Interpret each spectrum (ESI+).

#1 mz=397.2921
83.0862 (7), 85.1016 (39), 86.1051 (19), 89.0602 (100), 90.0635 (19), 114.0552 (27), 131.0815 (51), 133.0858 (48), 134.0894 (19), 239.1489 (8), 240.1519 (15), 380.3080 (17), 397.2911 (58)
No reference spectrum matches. No confident formula. Small ions: 131.0815 C5H11N2O2+, 114.0552 C5H8NO2+, 89.0602 C4H9O2+, 85.1016 C6H13+, 83.0862 C6H11+. Often a marker: 89.0602 (polyethylene glycol unit); isomers are possible. Retention time: 6.4 min.

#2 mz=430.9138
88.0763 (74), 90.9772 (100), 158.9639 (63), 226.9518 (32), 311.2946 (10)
Probably not a sample metabolite as such: salt cluster ion, C6H6O12Na7+. (p = 0.84). Retention time: 6.4 min.

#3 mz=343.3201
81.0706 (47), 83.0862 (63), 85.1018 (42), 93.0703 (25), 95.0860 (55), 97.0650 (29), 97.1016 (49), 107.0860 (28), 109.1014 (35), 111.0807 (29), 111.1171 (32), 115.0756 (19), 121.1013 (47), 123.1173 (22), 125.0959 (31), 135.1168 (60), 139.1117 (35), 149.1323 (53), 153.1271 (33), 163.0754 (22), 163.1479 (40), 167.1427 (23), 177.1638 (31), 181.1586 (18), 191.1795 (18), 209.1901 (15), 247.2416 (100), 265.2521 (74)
Ion C21H43O3+, likely [M+H]+ of C21H42O3; structure open. (p = 0.99). Retention time: 7.3 min.
Fragment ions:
181.1586 C12H21O+
177.1638 C13H21+
163.1479 C12H19+
153.1271 C10H17O+
149.1323 C11H17+
139.1117 C9H15O+
135.1168 C10H15+
125.0959 C8H13O+
123.1173 C9H15+
121.1013 C9H13+
115.0756 C6H11O2+
111.1171 C8H15+
111.0807 C7H11O+
109.1014 C8H13+
107.0860 C8H11+
97.1016 C7H13+
97.0650 C6H9O+
95.0860 C7H11+
93.0703 C7H9+
85.1018 C6H13+
83.0862 C6H11+
81.0706 C6H9+

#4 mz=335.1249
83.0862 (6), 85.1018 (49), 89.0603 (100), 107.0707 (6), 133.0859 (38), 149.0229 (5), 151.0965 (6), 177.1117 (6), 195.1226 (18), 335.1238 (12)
[M+Na]+ of C19H20O4; a weak lead is c1cc(OCC2CO2)ccc1Cc1ccc(OCC2CO2)cc1 or something close to it. This ion alone may not settle the call. (p = 0.53). Retention time: 5.2 min.
Fragment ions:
335.1238 C19H20NaO4+ precursor
149.0229 C8H5O3+
107.0707 C4H11O3+
85.1018 C6H13+
83.0862 C6H11+

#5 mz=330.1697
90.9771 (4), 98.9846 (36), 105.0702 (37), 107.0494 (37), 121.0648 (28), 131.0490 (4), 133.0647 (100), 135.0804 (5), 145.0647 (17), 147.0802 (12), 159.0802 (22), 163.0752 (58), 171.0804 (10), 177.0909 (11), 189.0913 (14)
[M+NH4]+ of C19H20O4; a weak lead is c1cc(OCC2CO2)ccc1Cc1ccc(OCC2CO2)cc1 or something close to it. Class: Benzene and substituted derivatives. (p = 0.57). Retention time: 5.2 min.
Structure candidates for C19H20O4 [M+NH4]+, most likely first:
c1cc(OCC2CO2)ccc1Cc1ccc(OCC2CO2)cc1: 0.15
c1ccc(OCC2CO2)c(Cc2ccccc2OCC2CO2)c1: 0.12
c1ccc(OCC2CO2)c(Cc2ccc(OCC3CO3)cc2)c1: 0.07
other: 0.66
Fragment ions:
189.0913 C12H13O2+
177.0909 C11H13O2+
171.0804 C12H11O+
163.0752 C10H11O2+
159.0802 C11H11O+
147.0802 C10H11O+
145.0647 C10H9O+
135.0804 C9H11O+
133.0647 C9H9O+
131.0490 C9H7O+
121.0648 C8H9O+
107.0494 C7H7O+
105.0702 C8H9+

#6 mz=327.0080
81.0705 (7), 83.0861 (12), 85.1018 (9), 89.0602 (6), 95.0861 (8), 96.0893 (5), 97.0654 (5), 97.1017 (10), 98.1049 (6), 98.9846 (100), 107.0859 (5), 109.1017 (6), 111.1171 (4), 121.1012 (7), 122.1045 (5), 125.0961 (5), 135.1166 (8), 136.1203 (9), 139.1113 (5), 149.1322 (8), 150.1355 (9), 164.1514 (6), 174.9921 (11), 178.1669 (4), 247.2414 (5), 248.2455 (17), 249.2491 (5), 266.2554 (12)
Ion formula probably C9H19Cl3O4P+. (p = 0.54). Retention time: 7.2 min.
Fragment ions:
139.1113 C9H15O+
125.0961 C8H13O+
121.1012 C9H13+
111.1171 C8H15+
109.1017 C8H13+
107.0859 C8H11+
97.1017 C7H13+
97.0654 C6H9O+
95.0861 C7H11+
85.1018 C6H13+
83.0861 C6H11+
81.0705 C6H9+

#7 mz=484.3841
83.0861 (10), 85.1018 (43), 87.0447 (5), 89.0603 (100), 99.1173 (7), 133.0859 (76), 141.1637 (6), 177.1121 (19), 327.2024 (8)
[M+NH4]+ of C24H50O8; a weak lead is CCCCCCCCCCOCCOCCOCCOCCOCCOCCOCCO or something close to it. (p = 0.54). Retention time: 6.7 min.
Structure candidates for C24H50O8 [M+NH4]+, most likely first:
CCCCCCCCCCOCCOCCOCCOCCOCCOCCOCCO: 0.54
other: 0.46
Fragment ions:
327.2024 C14H31O8+
177.1121 C8H17O4+
141.1637 C10H21+
133.0859 C6H13O3+
99.1173 C7H15+
89.0603 C4H9O2+
87.0447 C4H7O2+
85.1018 C6H13+
83.0861 C6H11+

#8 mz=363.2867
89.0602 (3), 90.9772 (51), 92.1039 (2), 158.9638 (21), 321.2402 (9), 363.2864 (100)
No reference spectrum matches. No confident formula. Losses from the precursor: C3H6 to 321.2402. Small ions: 89.0602 C4H9O2+. Retention time: 6.7 min.

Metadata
Sample origin: Homo sapiens
Mass spectrometer: Exactive (Thermo Scientific)
Preparation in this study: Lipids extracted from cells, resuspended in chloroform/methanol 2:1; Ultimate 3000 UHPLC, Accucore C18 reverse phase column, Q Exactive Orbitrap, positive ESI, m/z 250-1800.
Treatment: untreated control
Extract: chloroform/methanol
Material: hepatoma cells
Strain: HepG2
Data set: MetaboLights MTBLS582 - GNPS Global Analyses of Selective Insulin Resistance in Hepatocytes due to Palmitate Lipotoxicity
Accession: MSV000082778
